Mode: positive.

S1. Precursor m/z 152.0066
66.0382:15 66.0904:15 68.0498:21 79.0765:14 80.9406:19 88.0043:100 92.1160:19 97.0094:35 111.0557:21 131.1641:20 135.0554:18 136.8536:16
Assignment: Formula: undetermined. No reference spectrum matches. Eluted at 635 s.

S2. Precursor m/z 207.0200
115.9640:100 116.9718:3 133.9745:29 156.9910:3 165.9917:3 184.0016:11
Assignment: Reads as inorganic or metal-containing ion. A better scan would help confirm this. Eluted at 637 s.

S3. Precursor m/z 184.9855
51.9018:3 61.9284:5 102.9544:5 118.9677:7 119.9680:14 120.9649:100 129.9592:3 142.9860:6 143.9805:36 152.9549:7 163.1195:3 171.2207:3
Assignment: Reads as inorganic or metal-containing ion. Eluted at 638 s.

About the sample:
Organism or sample type: Rattus
Mass spectrometer: Q Exactive
Preparation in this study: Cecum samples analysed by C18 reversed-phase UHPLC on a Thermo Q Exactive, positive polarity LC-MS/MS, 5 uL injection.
Material: cecum
Method: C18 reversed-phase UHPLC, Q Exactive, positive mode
Project: SEED - Rat Cecum
Keywords: SEED, CMI, rat, cecum
